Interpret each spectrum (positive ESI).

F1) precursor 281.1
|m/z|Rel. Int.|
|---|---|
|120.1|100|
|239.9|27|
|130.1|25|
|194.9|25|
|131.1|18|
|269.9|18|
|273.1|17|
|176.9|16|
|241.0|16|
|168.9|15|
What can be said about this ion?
Ion formula probably C13H17N2O5+. Retention time: 1.4 min.

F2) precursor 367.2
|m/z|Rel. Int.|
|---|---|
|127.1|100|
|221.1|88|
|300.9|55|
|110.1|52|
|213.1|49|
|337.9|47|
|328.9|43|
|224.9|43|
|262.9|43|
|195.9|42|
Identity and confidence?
Ion formula probably C17H27N4O5+. The call may need more than this one scan. Retention time: 1.4 min.

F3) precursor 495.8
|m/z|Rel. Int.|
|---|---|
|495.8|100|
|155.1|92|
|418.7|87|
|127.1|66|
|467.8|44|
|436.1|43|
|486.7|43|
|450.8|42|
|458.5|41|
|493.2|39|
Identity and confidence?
Likely inorganic or metal-containing ion. Retention time: 1.8 min.

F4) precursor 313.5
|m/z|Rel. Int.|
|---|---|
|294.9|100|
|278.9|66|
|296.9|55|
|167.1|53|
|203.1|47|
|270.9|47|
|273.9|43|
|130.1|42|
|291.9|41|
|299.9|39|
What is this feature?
Likely inorganic or metal-containing ion. Retention time: 2.3 min.

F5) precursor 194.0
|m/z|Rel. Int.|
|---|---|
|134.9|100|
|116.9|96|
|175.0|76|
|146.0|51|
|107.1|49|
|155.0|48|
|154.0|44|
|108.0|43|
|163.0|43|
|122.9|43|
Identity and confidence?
Likely inorganic or metal-containing ion. Retention time: 2.3 min.

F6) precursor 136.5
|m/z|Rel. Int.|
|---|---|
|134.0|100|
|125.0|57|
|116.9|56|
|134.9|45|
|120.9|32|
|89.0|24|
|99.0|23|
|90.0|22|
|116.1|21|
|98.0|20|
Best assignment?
Likely inorganic or metal-containing ion. This scan alone may not settle the call. Retention time: 2.3 min.

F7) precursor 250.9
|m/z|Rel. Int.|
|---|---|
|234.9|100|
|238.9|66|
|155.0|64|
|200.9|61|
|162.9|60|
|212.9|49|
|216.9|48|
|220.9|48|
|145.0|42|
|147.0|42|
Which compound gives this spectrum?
Likely inorganic or metal-containing ion. Retention time: 2.4 min.

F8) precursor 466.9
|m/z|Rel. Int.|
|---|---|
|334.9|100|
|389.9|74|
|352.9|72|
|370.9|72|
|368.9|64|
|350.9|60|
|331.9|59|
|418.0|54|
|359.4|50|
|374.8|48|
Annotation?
Likely inorganic or metal-containing ion. Retention time: 2.5 min.

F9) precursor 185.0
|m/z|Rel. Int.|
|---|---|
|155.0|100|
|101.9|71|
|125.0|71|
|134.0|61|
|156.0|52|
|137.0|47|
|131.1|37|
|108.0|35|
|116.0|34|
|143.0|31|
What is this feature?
Likely inorganic or metal-containing ion. Retention time: 3.4 min.

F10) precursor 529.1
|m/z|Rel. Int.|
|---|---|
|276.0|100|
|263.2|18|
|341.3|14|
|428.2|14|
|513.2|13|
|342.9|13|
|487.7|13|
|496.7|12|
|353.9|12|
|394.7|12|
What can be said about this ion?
Ion formula probably C20H22N6NaO6S2+. Another ion of the same compound would help confirm this. Retention time: 3.4 min.

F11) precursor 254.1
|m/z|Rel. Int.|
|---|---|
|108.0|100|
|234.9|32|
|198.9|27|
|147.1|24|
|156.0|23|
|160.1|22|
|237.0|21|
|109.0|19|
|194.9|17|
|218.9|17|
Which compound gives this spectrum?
Ion formula probably C10H12N3O3S+. Retention time: 3.4 min.

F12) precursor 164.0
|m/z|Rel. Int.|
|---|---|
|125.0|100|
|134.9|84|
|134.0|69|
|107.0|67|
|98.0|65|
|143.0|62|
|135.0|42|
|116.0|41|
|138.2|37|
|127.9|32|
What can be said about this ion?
Likely inorganic or metal-containing ion. Retention time: 3.5 min.

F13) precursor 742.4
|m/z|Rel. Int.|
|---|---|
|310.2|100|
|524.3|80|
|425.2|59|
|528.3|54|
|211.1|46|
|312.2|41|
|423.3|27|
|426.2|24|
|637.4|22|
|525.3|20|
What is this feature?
Ion formula probably C34H60N7O11+. This scan alone may not settle the call. Retention time: 3.6 min.

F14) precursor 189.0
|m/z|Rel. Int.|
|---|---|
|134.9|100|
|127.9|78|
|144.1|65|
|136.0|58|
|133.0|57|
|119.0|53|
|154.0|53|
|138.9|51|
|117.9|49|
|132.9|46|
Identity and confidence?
Likely inorganic or metal-containing ion. Retention time: 4.7 min.

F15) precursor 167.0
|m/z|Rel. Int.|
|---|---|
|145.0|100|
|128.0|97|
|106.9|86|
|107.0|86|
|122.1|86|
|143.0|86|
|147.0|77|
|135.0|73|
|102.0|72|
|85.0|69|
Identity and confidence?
Likely inorganic or metal-containing ion. Retention time: 4.9 min.

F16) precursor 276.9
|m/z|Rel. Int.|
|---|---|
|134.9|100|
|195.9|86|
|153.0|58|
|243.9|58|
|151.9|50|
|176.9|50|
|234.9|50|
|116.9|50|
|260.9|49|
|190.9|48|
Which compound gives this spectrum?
Likely inorganic or metal-containing ion. Retention time: 4.9 min.

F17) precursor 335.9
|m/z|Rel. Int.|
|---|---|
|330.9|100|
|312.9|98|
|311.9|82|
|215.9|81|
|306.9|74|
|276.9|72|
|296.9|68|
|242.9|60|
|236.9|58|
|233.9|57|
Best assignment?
Likely inorganic or metal-containing ion. Retention time: 5.3 min.

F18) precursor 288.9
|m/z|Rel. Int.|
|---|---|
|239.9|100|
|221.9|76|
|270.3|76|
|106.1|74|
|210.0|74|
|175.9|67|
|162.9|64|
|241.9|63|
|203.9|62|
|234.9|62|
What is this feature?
Likely inorganic or metal-containing ion. Retention time: 5.4 min.

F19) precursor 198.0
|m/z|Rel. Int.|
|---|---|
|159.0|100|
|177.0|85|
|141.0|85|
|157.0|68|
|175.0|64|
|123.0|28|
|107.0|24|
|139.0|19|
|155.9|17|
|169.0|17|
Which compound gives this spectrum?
Likely inorganic or metal-containing ion. Retention time: 5.4 min.

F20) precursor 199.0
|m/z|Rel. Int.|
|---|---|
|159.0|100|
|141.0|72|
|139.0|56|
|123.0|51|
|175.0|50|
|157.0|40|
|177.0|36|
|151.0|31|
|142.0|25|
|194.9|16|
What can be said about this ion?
Likely inorganic or metal-containing ion. Retention time: 5.5 min.

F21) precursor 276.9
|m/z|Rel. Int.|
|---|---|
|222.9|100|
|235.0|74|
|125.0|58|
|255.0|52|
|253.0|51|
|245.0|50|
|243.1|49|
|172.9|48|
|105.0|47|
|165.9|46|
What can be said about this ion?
Likely inorganic or metal-containing ion. Retention time: 5.5 min.

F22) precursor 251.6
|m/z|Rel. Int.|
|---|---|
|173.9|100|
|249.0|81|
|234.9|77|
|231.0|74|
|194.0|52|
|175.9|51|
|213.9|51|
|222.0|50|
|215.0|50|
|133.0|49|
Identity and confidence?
Likely inorganic or metal-containing ion. Retention time: 5.5 min.

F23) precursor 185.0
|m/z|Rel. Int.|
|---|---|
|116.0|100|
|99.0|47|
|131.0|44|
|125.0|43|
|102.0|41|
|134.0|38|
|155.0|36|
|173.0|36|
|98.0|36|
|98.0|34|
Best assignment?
Likely inorganic or metal-containing ion. Retention time: 5.9 min.

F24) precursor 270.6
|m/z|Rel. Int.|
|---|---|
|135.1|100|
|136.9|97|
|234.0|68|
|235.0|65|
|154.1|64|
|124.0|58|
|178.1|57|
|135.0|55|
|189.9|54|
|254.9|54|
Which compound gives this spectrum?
Likely inorganic or metal-containing ion. Retention time: 6.0 min.

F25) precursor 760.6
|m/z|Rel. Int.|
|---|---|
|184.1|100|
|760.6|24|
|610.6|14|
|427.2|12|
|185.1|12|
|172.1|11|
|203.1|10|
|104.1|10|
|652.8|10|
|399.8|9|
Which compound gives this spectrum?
Ion formula probably C42H83NO8P+. Retention time: 6.0 min.

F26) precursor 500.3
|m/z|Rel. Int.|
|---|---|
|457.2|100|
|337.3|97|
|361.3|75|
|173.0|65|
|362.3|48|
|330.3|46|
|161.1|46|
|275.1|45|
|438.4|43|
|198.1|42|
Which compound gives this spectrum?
Ion formula probably C23H44NNaO7P+. Another ion of the same compound would help confirm this. Retention time: 6.0 min.

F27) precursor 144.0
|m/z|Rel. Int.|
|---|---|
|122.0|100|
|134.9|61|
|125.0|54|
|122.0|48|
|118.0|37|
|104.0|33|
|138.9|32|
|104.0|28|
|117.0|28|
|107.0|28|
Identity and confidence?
Likely inorganic or metal-containing ion. Retention time: 6.0 min.

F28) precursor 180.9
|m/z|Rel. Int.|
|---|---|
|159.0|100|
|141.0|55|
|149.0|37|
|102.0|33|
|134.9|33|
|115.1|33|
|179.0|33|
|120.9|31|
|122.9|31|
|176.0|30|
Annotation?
Likely inorganic or metal-containing ion. Retention time: 6.5 min.

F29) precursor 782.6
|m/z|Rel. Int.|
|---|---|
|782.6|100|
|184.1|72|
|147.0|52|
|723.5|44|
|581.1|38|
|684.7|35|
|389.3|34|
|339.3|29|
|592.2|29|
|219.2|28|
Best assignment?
Ion formula probably C44H81NO8P+. This scan alone may not settle the call. Retention time: 6.6 min.

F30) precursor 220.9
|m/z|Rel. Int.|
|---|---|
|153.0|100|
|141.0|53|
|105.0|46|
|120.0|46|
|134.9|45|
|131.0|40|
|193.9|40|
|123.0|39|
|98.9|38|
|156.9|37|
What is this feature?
Likely inorganic or metal-containing ion. Retention time: 6.9 min.

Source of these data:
Source: Homo sapiens
Instrument: maXis
Study design: Longitudinal sputum samples from cystic fibrosis patients were profiled by untargeted LC-MS/MS to see how the sputum metabolome changes through pulmonary exacerbation, treatment and stable periods. The design also examines patient-to-patient variation, including one patient followed over several exacerbations.
Material: sputum
Clinical group: cystic fibrosis
Extract: ethyl acetate then methanol
Method: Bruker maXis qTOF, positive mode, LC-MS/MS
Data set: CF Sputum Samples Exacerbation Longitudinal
